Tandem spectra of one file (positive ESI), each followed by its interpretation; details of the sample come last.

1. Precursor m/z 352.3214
335.2949   13 C22H39O2+ loss of NH3; 328.8634   4; 317.2841   5 C22H37O+ loss of H2O + NH3; 291.2314   4; 278.8884   4; 250.9397   5; 234.9613   8; 232.9279   5; 216.9507   4; 164.9209   5; 161.1325   9 C12H17+; 151.1480   4; 149.1324   6 C11H17+; 141.1274   12 C9H17O+; 137.1325   9 C10H17+; 135.1171   9 C10H15+; 133.1015   5 C10H13+; 123.1171   23; 121.1013   8 C9H13+; 119.0859   4; 111.1171   4; 109.1016   32 C8H13+; 107.9672   23; 107.0860   5 C8H11+; 97.1018   10 C7H13+; 95.0861   44 C7H11+; 93.0705   4; 90.9772   100; 83.0862   11 C6H11+; 81.0706   43 C6H9+; 80.9486   4; 72.0816   7; 71.0863   8 C5H11+; 69.0707   8 C5H9+; 67.0551   15 C5H7+; 57.0707   6 C4H9+
The ion is C22H42NO2+. Confidence 0.99. RT 3.4 min.

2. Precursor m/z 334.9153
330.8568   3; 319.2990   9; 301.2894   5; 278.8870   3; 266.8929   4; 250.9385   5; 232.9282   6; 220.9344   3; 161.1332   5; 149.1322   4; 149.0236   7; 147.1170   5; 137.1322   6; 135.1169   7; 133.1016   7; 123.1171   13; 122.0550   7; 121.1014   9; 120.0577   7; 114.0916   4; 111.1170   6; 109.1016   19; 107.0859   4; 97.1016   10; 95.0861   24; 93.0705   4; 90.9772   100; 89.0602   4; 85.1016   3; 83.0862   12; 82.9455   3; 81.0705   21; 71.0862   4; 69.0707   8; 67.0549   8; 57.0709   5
By mass alone: 133.1016 C10H13+, 121.1014 C9H13+, 111.1170 C8H15+, 109.1016 C8H13+, 97.1016 C7H13+, 95.0861 C7H11+, 83.0862 C6H11+, 81.0705 C6H9+, 69.0707 C5H9+, 67.0549 C5H7+. RT 3.4 min.

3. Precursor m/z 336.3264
336.3277   12 C22H42NO+ precursor; 319.2999   16 C22H39O+ loss of NH3; 301.2889   12 C22H37+ loss of H2O + NH3; 250.9395   6; 232.9289   7; 161.1327   8 C12H17+; 149.1329   10 C11H17+; 149.0241   6; 147.1167   10 C11H15+; 137.1326   12 C10H17+; 135.1169   16 C10H15+; 133.1013   13 C10H13+; 128.1075   7 C7H14NO+; 125.0963   6 C8H13O+; 123.1171   25; 121.1015   15 C9H13+; 119.0859   8 C9H11+; 114.0916   9 C6H12NO+; 111.1172   14 C8H15+; 111.0811   6 C7H11O+; 109.1016   38 C8H13+; 107.0859   9 C8H11+; 100.0762   6 C5H10NO+; 97.1017   25 C7H13+; 95.0861   50 C7H11+; 93.0703   6 C7H9+; 90.9772   100; 85.1017   6 C6H13+; 83.0862   26 C6H11+; 81.0706   40 C6H9+; 80.9486   7; 74.0972   7 C4H12N+; 71.0863   9 C5H11+; 69.0706   17 C5H9+; 67.0550   14 C5H7+; 57.0707   10 C4H9+
Best ion formula, uncertain: C22H42NO+. Confidence 0.72. RT 3.4 min.

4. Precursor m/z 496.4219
282.9055   5; 250.9399   5; 232.9279   5; 184.0735   12; 177.1124   6; 147.0653   42 C6H11O4+; 133.0861   48; 130.0869   2; 129.0549   63 C6H9O3+; 113.1328   6 C8H17+; 111.1172   8 C8H15+; 111.0444   29 C6H7O2+; 107.9673   10; 107.0708   7 C4H11O3+; 105.0702   2; 104.1077   4; 101.0602   41 C5H9O2+; 99.1173   13 C7H15+; 98.1066   4; 97.1019   7 C7H13+; 90.9773   13; 89.0603   97; 87.0447   4 C4H7O2+; 85.1018   96 C6H13+; 83.0862   6 C6H11+; 83.0498   6 C5H7O+; 82.9457   5; 80.9485   9; 73.0655   5 C4H9O+; 73.0290   2; 71.0863   100 C5H11+; 69.0708   5 C5H9+; 57.0708   85 C4H9+
Best ion formula, uncertain: C26H58NO7+. A better scan would help confirm this. Confidence 0.70. RT 3.5 min.
Structure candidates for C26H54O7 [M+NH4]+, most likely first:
  3,6,9,12,15,18-Hexaoxadotriacontan-1-ol, CCCCCCCCCCCCCCOCCOCCOCCOCCOCCOCCO, p=0.27
  something else, p=0.73

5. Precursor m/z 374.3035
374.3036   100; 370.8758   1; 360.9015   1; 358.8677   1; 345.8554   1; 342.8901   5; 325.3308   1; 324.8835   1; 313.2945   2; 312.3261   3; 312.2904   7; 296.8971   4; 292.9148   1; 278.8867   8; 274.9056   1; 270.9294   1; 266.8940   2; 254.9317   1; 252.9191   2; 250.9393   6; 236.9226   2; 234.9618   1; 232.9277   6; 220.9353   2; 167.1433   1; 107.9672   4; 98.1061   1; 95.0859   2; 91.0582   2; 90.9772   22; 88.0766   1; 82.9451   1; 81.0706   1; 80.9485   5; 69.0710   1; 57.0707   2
The ion is C22H41NNaO2+. This ion alone may not settle the call. RT 3.5 min.

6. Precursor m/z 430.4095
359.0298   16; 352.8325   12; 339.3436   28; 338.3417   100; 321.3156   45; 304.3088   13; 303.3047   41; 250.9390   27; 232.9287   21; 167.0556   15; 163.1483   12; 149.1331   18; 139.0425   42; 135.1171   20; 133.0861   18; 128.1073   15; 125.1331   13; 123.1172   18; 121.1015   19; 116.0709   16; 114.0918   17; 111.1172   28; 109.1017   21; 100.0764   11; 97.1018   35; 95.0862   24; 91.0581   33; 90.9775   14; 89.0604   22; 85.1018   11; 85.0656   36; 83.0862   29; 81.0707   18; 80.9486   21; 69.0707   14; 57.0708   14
By mass alone: 163.1483 C12H19+, 149.1331 C11H17+, 135.1171 C10H15+, 128.1073 C7H14NO+, 125.1331 C9H17+, 121.1015 C9H13+, 116.0709 C5H10NO2+, 114.0918 C6H12NO+, 111.1172 C8H15+, 109.1017 C8H13+, 100.0764 C5H10NO+, 97.1018 C7H13+, 95.0862 C7H11+, 89.0604 C4H9O2+, 85.1018 C6H13+, 85.0656 C5H9O+, 83.0862 C6H11+, 81.0707 C6H9+, 69.0707 C5H9+, 57.0708 C4H9+. Often a marker: 89.0604 (polyethylene glycol unit); isomers are possible. RT 3.5 min.

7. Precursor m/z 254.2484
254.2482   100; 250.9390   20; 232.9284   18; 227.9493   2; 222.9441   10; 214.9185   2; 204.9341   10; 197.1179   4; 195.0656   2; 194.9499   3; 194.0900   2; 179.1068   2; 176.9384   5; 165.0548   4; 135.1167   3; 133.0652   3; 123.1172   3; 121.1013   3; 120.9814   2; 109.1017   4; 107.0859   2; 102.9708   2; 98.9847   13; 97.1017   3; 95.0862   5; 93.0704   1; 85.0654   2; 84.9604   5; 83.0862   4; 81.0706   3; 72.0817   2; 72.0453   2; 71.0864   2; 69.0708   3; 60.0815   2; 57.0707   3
Best ion formula, uncertain: C16H32NO+. Possibly formed in the source. RT 3.5 min.

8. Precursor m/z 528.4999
400.3769   5; 324.8928   5; 300.9160   7; 282.9055   11; 250.9395   36; 232.9281   32; 220.9359   17; 197.1898   8 C13H25O+; 183.1752   23 C12H23O+; 163.1117   9 C11H15O+; 147.0654   72 C6H11O4+; 133.0857   24; 129.0549   84 C6H9O3+; 127.1486   5 C9H19+; 123.1173   6; 113.1334   8 C8H17+; 111.0445   35 C6H7O2+; 109.1019   10 C8H13+; 107.9670   11; 105.0702   23 C8H9+; 101.0600   42 C5H9O2+; 99.1170   7 C7H15+; 98.1048   7; 95.0860   6 C7H11+; 90.9772   31; 89.0603   54; 85.1018   89 C6H13+; 83.0497   8 C5H7O+; 82.9455   8; 80.9485   58; 76.9888   5; 73.0617   5; 72.0897   6; 71.0863   100 C5H11+; 69.0707   7 C5H9+; 57.0708   79 C4H9+
Best ion formula, uncertain: C32H66NO4+. This ion alone may not settle the call. Confidence 0.74. RT 3.5 min.

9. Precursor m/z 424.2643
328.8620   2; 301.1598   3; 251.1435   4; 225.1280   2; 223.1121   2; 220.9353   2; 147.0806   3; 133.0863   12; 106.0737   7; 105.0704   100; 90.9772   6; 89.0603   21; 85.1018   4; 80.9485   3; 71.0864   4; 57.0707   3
By mass alone: 133.0863 C6H13O3+, 105.0704 C8H9+, 89.0603 C4H9O2+. Often a marker: 89.0603 (polyethylene glycol unit); isomers are possible. RT 3.5 min.

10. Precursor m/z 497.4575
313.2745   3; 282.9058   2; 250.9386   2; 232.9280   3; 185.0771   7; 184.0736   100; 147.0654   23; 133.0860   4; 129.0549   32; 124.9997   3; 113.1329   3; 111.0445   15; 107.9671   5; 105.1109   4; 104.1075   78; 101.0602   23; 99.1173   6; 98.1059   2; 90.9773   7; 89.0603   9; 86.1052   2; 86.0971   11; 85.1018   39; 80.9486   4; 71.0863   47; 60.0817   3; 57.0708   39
By mass alone: 129.0549 C6H9O3+, 111.0445 C6H7O2+, 104.1075 C5H14NO+, 101.0602 C5H9O2+, 99.1173 C7H15+, 89.0603 C4H9O2+, 86.0971 C5H12N+, 85.1018 C6H13+, 71.0863 C5H11+, 57.0708 C4H9+. Often a marker: 104.1075 (choline); isomers are possible. RT 3.5 min.

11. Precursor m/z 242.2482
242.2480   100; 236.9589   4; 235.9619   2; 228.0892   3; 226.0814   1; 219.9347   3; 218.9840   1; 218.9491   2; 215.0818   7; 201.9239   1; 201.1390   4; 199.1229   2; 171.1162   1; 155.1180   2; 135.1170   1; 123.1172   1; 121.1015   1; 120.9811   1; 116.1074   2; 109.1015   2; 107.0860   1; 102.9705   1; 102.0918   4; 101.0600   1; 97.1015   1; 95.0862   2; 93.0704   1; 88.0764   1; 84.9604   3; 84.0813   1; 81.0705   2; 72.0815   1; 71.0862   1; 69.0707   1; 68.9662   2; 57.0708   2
By mass alone: 116.1074 C6H14NO+, 102.0918 C5H12NO+, 97.1015 C7H13+, 88.0764 C4H10NO+, 84.0813 C5H10N+, 72.0815 C4H10N+, 71.0862 C5H11+, 69.0707 C5H9+. RT 3.6 min.

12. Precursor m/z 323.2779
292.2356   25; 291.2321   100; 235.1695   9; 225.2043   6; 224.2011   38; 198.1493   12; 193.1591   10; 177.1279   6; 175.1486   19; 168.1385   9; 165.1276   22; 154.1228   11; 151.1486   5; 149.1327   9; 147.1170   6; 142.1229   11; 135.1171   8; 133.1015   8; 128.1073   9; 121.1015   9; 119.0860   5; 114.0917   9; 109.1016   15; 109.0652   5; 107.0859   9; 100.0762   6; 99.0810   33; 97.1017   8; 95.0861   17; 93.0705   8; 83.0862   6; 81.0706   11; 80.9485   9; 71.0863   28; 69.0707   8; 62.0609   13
Likely formula C20H35NO2 ([M+H]+, ion C20H36NO2+). The selected precursor is its M+1 isotope peak. Confidence 0.73. RT 3.6 min.

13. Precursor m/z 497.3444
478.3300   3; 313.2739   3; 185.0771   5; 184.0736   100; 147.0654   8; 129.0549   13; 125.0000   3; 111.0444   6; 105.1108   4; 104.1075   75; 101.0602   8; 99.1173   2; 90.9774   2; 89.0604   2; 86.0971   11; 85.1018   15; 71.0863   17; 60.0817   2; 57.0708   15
Best ion formula, uncertain: C24H51NO7P+. Likely class: Glycerophospholipids. The selected precursor is its M+1 isotope peak. Confidence 0.84. RT 3.6 min.

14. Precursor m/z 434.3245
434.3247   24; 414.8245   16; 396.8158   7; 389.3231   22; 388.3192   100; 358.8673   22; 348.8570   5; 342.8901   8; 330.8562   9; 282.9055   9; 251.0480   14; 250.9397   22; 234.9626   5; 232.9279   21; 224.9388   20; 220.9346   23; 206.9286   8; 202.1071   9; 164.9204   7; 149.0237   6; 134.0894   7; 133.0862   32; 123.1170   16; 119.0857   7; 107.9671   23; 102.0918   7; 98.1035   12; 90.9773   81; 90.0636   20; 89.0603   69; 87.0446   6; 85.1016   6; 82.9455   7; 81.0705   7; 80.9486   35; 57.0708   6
By mass alone: 133.0862 C6H13O3+, 119.0857 C9H11+, 102.0918 C5H12NO+, 89.0603 C4H9O2+, 87.0446 C4H7O2+, 85.1016 C6H13+, 81.0705 C6H9+. Often a marker: 133.0862 (polyethylene glycol unit), 89.0603 (polyethylene glycol unit); isomers are possible. RT 3.6 min.

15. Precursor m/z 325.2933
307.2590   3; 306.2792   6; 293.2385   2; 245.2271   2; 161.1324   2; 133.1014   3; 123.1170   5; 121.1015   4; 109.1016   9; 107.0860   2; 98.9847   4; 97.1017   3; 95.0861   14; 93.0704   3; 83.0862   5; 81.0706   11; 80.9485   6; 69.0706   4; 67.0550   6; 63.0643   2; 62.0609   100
Likely the lipid NAE 18:2 (C20H37NO2, [M+H]+). The selected precursor is its M+1 isotope peak. Confidence 0.82. RT 3.7 min.

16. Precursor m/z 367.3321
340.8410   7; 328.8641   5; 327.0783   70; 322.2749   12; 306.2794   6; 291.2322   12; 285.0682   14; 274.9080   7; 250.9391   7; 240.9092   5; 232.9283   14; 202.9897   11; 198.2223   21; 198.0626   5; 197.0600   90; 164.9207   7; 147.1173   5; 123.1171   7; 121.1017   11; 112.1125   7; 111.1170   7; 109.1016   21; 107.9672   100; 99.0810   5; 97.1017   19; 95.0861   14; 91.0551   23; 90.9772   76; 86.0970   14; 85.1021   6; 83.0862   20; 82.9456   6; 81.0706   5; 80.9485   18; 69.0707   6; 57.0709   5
Precursor loses C2H7N to 322.2749. By mass alone: 121.1017 C9H13+, 112.1125 C7H14N+, 111.1170 C8H15+, 109.1016 C8H13+, 99.0810 C6H11O+, 97.1017 C7H13+, 95.0861 C7H11+, 91.0551 C7H7+, 86.0970 C5H12N+, 85.1021 C6H13+, 83.0862 C6H11+, 81.0706 C6H9+, 69.0707 C5H9+. Often a marker: 91.0551 (benzyl or tropylium); isomers are possible. RT 3.7 min.

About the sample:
Sample origin: Mus musculus
Acquired on: Q Exactive Plus
Treatment: imidacloprid
Material: cells
Strain: Neuro-2a
Data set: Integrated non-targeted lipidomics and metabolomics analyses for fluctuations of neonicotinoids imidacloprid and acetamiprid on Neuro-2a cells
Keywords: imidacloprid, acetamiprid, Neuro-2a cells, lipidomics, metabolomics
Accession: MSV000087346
